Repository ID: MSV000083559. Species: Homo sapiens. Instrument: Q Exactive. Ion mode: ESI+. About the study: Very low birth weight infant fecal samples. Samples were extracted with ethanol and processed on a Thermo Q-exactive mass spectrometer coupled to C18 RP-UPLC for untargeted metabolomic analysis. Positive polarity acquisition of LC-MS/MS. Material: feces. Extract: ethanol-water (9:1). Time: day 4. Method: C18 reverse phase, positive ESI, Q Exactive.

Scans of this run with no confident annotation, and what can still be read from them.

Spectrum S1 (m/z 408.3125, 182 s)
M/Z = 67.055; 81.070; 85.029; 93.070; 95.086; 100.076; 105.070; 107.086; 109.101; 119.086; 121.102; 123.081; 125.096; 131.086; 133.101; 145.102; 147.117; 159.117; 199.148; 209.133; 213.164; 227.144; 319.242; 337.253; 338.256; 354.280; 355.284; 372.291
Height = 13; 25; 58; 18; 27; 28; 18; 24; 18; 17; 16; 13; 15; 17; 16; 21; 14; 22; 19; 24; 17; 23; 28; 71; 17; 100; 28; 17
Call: Tentatively CC(CCC(N)=O)C1CCC2C3C(O)CC4CC(O)CCC4(C)C3CC(O)C12C or a related isomer (C24H41NO4, [M+H]+). Class: Steroids and steroid derivatives.
Peaks: m/z 372.291 C24H38NO2+ (loss of 2 H2O); m/z 354.280 C24H36NO+ (loss of 3 H2O); m/z 337.253 C24H33O+ (loss of H9NO3); m/z 319.242 C24H31+ (loss of H11NO4); m/z 213.164 C16H21+ (loss of C8H21NO4); m/z 209.133 C16H17+ (loss of C8H25NO4); m/z 199.148 C15H19+; m/z 159.117 C12H15+; m/z 147.117 C11H15+; m/z 145.102 C11H13+; m/z 133.101 C10H13+; m/z 131.086 C10H11+; m/z 125.096 C8H13O+; m/z 123.081 C8H11O+; m/z 121.102 C9H13+; m/z 119.086 C9H11+; m/z 109.101 C8H13+; m/z 107.086 C8H11+; m/z 105.070 C8H9+; m/z 100.076 C5H10NO+; m/z 95.086 C7H11+; m/z 93.070 C7H9+; m/z 85.029 C4H5O2+; m/z 81.070 C6H9+; m/z 67.055 C5H7+
Ranked candidates for C24H41NO4 [M+H]+: CC(CCC(N)=O)C1CCC2C3C(O)CC4CC(O)CCC4(C)C3CC(O)C12C 32%; none of these 68%

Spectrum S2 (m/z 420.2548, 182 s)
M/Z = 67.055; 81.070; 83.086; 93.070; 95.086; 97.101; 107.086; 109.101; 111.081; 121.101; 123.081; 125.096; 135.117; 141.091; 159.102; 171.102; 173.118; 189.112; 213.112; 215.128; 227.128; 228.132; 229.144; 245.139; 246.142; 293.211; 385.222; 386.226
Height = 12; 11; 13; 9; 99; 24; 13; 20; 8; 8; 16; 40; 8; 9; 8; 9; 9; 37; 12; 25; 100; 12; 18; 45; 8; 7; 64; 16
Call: Low-mass fragments fit 171.102 C9H15O3+, 159.102 C8H15O3+, 135.117 C10H15+, 121.101 C9H13+, 111.081 C7H11O+, 109.101 C8H13+, 107.086 C8H11+, 97.101 C7H13+, 95.086 C7H11+, 93.070 C7H9+, 83.086 C6H11+, 81.070 C6H9+, 67.055 C5H7+. Formula: undetermined. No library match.

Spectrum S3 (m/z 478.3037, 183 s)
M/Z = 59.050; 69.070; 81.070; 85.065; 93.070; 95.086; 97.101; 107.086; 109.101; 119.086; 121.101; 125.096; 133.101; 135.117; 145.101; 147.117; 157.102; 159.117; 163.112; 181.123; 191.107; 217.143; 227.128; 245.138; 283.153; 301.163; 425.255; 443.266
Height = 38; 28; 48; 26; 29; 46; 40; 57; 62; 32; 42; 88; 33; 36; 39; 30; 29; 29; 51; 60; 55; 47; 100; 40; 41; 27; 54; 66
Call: Ion C23H44NO9+, likely [M+NH4]+ of C23H40O9; structure open. A better scan would help confirm this.
Peaks: m/z 443.266 C23H39O8+ (loss of H2O + NH3); m/z 425.255 C23H37O7+ (loss of 2 H2O + NH3); m/z 301.163 C15H25O6+ (loss of C8H19NO3); m/z 245.138 C12H21O5+; m/z 227.128 C12H19O4+; m/z 217.143 C11H21O4+; m/z 191.107 C12H15O2+; m/z 181.123 C11H17O2+; m/z 163.112 C11H15O+; m/z 159.117 C12H15+; m/z 157.102 C12H13+; m/z 147.117 C11H15+; m/z 145.101 C11H13+; m/z 135.117 C10H15+; m/z 133.101 C10H13+; m/z 125.096 C8H13O+; m/z 121.101 C9H13+; m/z 119.086 C9H11+; m/z 109.101 C8H13+; m/z 107.086 C8H11+; m/z 97.101 C7H13+; m/z 95.086 C7H11+; m/z 93.070 C7H9+; m/z 85.065 C5H9O+; m/z 81.070 C6H9+; m/z 69.070 C5H9+; m/z 59.050 C3H7O+

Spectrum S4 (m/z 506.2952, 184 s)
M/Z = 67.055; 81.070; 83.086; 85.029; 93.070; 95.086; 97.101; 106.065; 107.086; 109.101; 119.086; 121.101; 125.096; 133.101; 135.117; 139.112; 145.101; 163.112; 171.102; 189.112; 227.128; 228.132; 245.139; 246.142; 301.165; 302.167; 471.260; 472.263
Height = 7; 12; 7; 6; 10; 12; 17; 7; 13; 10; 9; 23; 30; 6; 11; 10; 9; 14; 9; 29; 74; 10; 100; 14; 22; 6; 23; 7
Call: Ion formula probably C24H44NO10+.
Peaks: m/z 471.260 C24H39O9+ (loss of H2O + NH3); m/z 301.165 C15H25O6+; m/z 245.139 C12H21O5+; m/z 227.128 C12H19O4+; m/z 189.112 C9H17O4+; m/z 171.102 C9H15O3+; m/z 163.112 C11H15O+; m/z 145.101 C11H13+; m/z 139.112 C9H15O+; m/z 135.117 C10H15+; m/z 133.101 C10H13+; m/z 125.096 C8H13O+; m/z 121.101 C9H13+; m/z 119.086 C9H11+; m/z 109.101 C8H13+; m/z 107.086 C8H11+; m/z 97.101 C7H13+; m/z 95.086 C7H11+; m/z 93.070 C7H9+; m/z 85.029 C4H5O2+; m/z 83.086 C6H11+; m/z 81.070 C6H9+; m/z 67.055 C5H7+

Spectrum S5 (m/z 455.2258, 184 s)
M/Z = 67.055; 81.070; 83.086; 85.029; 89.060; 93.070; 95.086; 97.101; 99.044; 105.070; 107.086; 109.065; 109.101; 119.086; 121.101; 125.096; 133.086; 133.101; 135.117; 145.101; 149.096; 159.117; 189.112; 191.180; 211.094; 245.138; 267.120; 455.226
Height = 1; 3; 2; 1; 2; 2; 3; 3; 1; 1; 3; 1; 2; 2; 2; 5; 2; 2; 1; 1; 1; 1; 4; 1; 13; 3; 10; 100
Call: Ion formula probably C21H36NaO9+.
Peaks: m/z 455.226 C21H36NaO9+ precursor; m/z 267.120 C12H20NaO5+ (loss of C9H16O4); m/z 245.138 C12H21O5+; m/z 211.094 C9H16NaO4+; m/z 191.180 C14H23+; m/z 189.112 C9H17O4+; m/z 159.117 C12H15+; m/z 149.096 C10H13O+; m/z 145.101 C11H13+; m/z 135.117 C10H15+; m/z 133.101 C10H13+; m/z 133.086 C6H13O3+; m/z 125.096 C8H13O+; m/z 121.101 C9H13+; m/z 119.086 C9H11+; m/z 109.101 C8H13+; m/z 109.065 C7H9O+; m/z 107.086 C8H11+; m/z 105.070 C8H9+; m/z 99.044 C5H7O2+; m/z 97.101 C7H13+; m/z 95.086 C7H11+; m/z 93.070 C7H9+; m/z 89.060 C4H9O2+; m/z 85.029 C4H5O2+; m/z 83.086 C6H11+; m/z 81.070 C6H9+; m/z 67.055 C5H7+

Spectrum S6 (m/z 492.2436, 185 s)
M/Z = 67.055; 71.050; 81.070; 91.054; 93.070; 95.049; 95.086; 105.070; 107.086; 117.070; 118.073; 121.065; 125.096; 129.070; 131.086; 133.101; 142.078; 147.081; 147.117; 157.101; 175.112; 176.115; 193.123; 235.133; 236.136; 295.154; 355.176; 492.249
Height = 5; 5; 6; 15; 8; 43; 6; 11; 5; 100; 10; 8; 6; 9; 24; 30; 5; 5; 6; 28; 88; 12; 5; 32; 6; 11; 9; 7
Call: Ion C22H38NO11+, likely [M+NH4]+ of C22H34O11; structure open.
Peaks: m/z 492.249 C22H38NO11+ precursor; m/z 355.176 C18H27O7+ (loss of C4H11NO4); m/z 295.154 C16H23O5+ (loss of C6H15NO6); m/z 235.133 C14H19O3+; m/z 193.123 C12H17O2+; m/z 175.112 C12H15O+; m/z 157.101 C12H13+; m/z 147.117 C11H15+; m/z 147.081 C10H11O+; m/z 133.101 C10H13+; m/z 131.086 C10H11+; m/z 129.070 C10H9+; m/z 125.096 C8H13O+; m/z 121.065 C8H9O+; m/z 117.070 C9H9+; m/z 107.086 C8H11+; m/z 105.070 C8H9+; m/z 95.086 C7H11+; m/z 95.049 C6H7O+; m/z 93.070 C7H9+; m/z 91.054 C7H7+; m/z 81.070 C6H9+; m/z 71.050 C4H7O+; m/z 67.055 C5H7+

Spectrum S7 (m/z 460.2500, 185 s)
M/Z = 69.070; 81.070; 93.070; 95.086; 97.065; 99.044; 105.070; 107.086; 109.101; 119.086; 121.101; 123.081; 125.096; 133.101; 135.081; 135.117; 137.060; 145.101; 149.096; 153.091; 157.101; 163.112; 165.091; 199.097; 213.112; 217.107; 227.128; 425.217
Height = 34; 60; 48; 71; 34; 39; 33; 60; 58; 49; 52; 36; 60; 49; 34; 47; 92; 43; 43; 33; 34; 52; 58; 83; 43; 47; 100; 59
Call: Low-mass fragments fit 157.101 C12H13+, 149.096 C10H13O+, 145.101 C11H13+, 135.117 C10H15+, 133.101 C10H13+, 121.101 C9H13+, 119.086 C9H11+, 109.101 C8H13+, 107.086 C8H11+, 105.070 C8H9+, 97.065 C6H9O+, 95.086 C7H11+, 93.070 C7H9+, 81.070 C6H9+, 69.070 C5H9+. Tentative formulas, best first: C29H34NO4+ 0.40. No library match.

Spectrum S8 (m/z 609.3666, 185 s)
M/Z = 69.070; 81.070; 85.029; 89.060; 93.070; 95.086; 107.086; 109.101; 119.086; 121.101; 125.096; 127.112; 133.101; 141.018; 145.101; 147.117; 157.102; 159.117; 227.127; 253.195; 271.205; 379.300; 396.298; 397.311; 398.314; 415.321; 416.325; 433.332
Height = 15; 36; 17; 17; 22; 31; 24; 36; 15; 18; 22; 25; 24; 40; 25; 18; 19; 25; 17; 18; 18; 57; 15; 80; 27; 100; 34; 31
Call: Ion C33H53O10+, likely [M+H]+ of C33H52O10; structure open. A better scan would help confirm this.
Peaks: m/z 433.332 C27H45O4+ (loss of C6H8O6); m/z 415.321 C27H43O3+ (loss of C6H10O7); m/z 397.311 C27H41O2+; m/z 379.300 C27H39O+; m/z 271.205 C19H27O+; m/z 253.195 C19H25+; m/z 227.127 C12H19O4+; m/z 159.117 C12H15+; m/z 157.102 C12H13+; m/z 147.117 C11H15+; m/z 145.101 C11H13+; m/z 141.018 C6H5O4+; m/z 133.101 C10H13+; m/z 127.112 C8H15O+; m/z 125.096 C8H13O+; m/z 121.101 C9H13+; m/z 119.086 C9H11+; m/z 109.101 C8H13+; m/z 107.086 C8H11+; m/z 95.086 C7H11+; m/z 93.070 C7H9+; m/z 89.060 C4H9O2+; m/z 85.029 C4H5O2+; m/z 81.070 C6H9+; m/z 69.070 C5H9+

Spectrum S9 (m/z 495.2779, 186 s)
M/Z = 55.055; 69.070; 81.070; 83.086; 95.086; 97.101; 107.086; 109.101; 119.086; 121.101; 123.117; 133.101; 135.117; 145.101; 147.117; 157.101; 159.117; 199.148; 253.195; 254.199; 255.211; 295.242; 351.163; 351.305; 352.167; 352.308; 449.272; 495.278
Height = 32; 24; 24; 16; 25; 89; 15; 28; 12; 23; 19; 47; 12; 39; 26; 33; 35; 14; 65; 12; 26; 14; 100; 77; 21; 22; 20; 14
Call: Losses from the precursor: CH2O2 to 449.272. Tentative formulas, best first: C27H43O6S+ 0.81; C30H40ClN2O2+ 0.09. Assuming C27H43O6S+: assigned ions: 449.272 C26H41O4S+, 351.305 C26H39+, 351.163 C19H27O4S+, 295.242 C22H31+, 255.211 C19H27+, 253.195 C19H25+, 199.148 C15H19+, 159.117 C12H15+, 157.101 C12H13+, 147.117 C11H15+, 145.101 C11H13+, 135.117 C10H15+, 133.101 C10H13+, 123.117 C9H15+, 121.101 C9H13+, 119.086 C9H11+, 109.101 C8H13+, 107.086 C8H11+, 97.101 C7H13+, 95.086 C7H11+, 83.086 C6H11+, 81.070 C6H9+, 69.070 C5H9+, 55.055 C4H7+. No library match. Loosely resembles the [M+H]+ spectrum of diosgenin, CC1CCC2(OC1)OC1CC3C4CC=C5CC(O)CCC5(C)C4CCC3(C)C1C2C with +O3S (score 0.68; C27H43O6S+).

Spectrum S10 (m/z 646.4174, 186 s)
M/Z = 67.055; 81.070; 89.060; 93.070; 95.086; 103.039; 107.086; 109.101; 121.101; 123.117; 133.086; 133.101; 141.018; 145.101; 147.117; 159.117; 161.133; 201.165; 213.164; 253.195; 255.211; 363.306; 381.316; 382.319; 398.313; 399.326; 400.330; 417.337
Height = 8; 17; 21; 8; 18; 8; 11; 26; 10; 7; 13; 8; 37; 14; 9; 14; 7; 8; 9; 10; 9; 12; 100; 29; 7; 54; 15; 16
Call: Ion C33H60NO11+, likely [M+NH4]+ of C33H56O11; structure open.

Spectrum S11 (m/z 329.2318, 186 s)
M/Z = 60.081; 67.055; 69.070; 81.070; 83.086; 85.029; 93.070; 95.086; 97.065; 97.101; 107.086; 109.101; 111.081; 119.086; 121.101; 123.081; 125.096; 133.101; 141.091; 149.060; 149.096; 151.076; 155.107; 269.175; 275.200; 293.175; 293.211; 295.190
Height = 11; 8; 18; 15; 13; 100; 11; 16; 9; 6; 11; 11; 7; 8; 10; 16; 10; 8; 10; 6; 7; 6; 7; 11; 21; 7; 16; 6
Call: Ion formula probably C18H33O5+.
Peaks: m/z 295.190 C17H27O4+ (loss of CH6O); m/z 293.211 C18H29O3+ (loss of 2 H2O); m/z 275.200 C18H27O2+ (loss of 3 H2O); m/z 269.175 C15H25O4+ (loss of C3H8O); m/z 155.107 C9H15O2+ (loss of C9H18O3); m/z 151.076 C9H11O2+ (loss of C9H22O3); m/z 149.096 C10H13O+ (loss of C8H20O4); m/z 149.060 C9H9O2+ (loss of C9H24O3); m/z 141.091 C8H13O2+ (loss of C10H20O3); m/z 133.101 C10H13+ (loss of C8H20O5); m/z 125.096 C8H13O+; m/z 123.081 C8H11O+; m/z 121.101 C9H13+; m/z 119.086 C9H11+; m/z 111.081 C7H11O+; m/z 109.101 C8H13+; m/z 107.086 C8H11+; m/z 97.101 C7H13+; m/z 97.065 C6H9O+; m/z 95.086 C7H11+; m/z 93.070 C7H9+; m/z 85.029 C4H5O2+; m/z 83.086 C6H11+; m/z 81.070 C6H9+; m/z 69.070 C5H9+; m/z 67.055 C5H7+

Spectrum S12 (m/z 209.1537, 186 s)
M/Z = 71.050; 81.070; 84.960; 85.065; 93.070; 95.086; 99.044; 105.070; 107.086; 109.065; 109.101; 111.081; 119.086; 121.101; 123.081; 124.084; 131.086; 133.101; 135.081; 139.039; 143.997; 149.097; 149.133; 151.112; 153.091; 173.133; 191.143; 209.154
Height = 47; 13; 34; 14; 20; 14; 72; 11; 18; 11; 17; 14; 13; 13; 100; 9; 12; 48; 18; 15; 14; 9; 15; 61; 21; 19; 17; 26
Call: Ion C13H21O2+, likely [M+H]+ of C13H20O2; structure open.
Peaks: m/z 209.154 C13H21O2+ precursor; m/z 191.143 C13H19O+ (loss of H2O); m/z 173.133 C13H17+ (loss of 2 H2O); m/z 153.091 C9H13O2+ (loss of C4H8); m/z 151.112 C10H15O+ (loss of C3H6O); m/z 149.133 C11H17+ (loss of C2H4O2); m/z 149.097 C10H13O+ (loss of C3H8O); m/z 135.081 C9H11O+ (loss of C4H10O); m/z 133.101 C10H13+ (loss of C3H8O2); m/z 131.086 C10H11+ (loss of C3H10O2); m/z 123.081 C8H11O+ (loss of C5H10O); m/z 121.101 C9H13+ (loss of C4H8O2); m/z 119.086 C9H11+ (loss of C4H10O2); m/z 111.081 C7H11O+ (loss of C6H10O); m/z 109.101 C8H13+ (loss of C5H8O2); m/z 109.065 C7H9O+ (loss of C6H12O); m/z 107.086 C8H11+ (loss of C5H10O2); m/z 105.070 C8H9+ (loss of C5H12O2); m/z 99.044 C5H7O2+ (loss of C8H14); m/z 95.086 C7H11+ (loss of C6H10O2); m/z 93.070 C7H9+ (loss of C6H12O2); m/z 85.065 C5H9O+ (loss of C8H12O); m/z 81.070 C6H9+ (loss of C7H12O2); m/z 71.050 C4H7O+ (loss of C9H14O)
Ranked candidates for C13H20O2 [M+H]+: CC(=O)C=CC12OC1(C)CCCC2(C)C 11%; 3,5,5-trimethyl-4-(3-oxobutyl)cyclohex-2-en-1-one, CC(=O)CCC1C(C)=CC(=O)CC1(C)C 9%; none of these 80%

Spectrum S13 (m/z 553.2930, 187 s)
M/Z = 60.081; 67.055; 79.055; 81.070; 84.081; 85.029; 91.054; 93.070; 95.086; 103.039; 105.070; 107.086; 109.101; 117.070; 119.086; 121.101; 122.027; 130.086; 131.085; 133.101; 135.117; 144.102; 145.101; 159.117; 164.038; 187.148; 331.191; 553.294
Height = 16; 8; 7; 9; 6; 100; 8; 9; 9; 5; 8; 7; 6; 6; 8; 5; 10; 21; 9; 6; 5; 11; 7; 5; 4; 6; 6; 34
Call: Low-mass fragments fit 159.117 C12H15+, 145.101 C11H13+, 135.117 C10H15+, 133.101 C10H13+, 131.085 C10H11+, 121.101 C9H13+, 119.086 C9H11+, 117.070 C9H9+, 109.101 C8H13+, 107.086 C8H11+, 105.070 C8H9+, 103.039 C4H7O3+, 95.086 C7H11+, 93.070 C7H9+, 91.054 C7H7+, 85.029 C4H5O2+, 84.081 C5H10N+, 81.070 C6H9+, 79.055 C6H7+, 67.055 C5H7+, 60.081 C3H10N+. Formula: undetermined. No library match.

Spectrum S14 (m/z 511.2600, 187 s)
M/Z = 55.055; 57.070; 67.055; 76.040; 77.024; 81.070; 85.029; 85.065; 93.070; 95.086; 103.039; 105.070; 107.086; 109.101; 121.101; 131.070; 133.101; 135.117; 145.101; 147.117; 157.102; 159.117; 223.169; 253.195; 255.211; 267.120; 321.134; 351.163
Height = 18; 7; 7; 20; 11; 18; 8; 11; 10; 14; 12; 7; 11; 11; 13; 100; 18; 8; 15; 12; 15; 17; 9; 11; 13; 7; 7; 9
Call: Low-mass fragments fit 159.117 C12H15+, 157.102 C12H13+, 147.117 C11H15+, 145.101 C11H13+, 135.117 C10H15+, 133.101 C10H13+, 121.101 C9H13+, 109.101 C8H13+, 107.086 C8H11+, 105.070 C8H9+, 103.039 C4H7O3+, 95.086 C7H11+, 93.070 C7H9+, 85.065 C5H9O+, 85.029 C4H5O2+, 81.070 C6H9+, 77.024 C2H5O3+, 76.040 C2H6NO2+, 67.055 C5H7+, 57.070 C4H9+, 55.055 C4H7+. Tentative formulas, best first: C32H35N2O4+ 0.18. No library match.

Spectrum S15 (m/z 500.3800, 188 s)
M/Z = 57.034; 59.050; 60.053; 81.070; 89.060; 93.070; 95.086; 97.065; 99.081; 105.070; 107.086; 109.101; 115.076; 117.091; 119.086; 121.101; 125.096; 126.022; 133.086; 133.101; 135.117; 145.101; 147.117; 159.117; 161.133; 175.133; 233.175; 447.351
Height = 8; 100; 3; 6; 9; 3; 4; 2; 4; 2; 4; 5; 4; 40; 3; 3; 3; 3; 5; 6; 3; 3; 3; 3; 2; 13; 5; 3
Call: [M+NH4]+ of C24H50O9; best candidate, uncertain: PPG (8), CC(O)COC(C)COC(C)COC(C)COC(C)COC(C)COC(C)COC(C)CO. Class: Organooxygen compounds.
Peaks: m/z 233.175 C12H25O4+; m/z 175.133 C9H19O3+; m/z 133.101 C10H13+; m/z 133.086 C6H13O3+; m/z 117.091 C6H13O2+; m/z 115.076 C6H11O2+; m/z 109.101 C8H13+; m/z 107.086 C8H11+; m/z 95.086 C7H11+; m/z 89.060 C4H9O2+; m/z 81.070 C6H9+; m/z 59.050 C3H7O+; m/z 57.034 C3H5O+
Ranked candidates for C24H50O9 [M+NH4]+: PPG (8), CC(O)COC(C)COC(C)COC(C)COC(C)COC(C)COC(C)COC(C)CO 69%; CC(O)COC(C)COC(C)COC(C)COCC(C)OCC(C)OCC(C)OCC(C)O 6%; none of these 25%
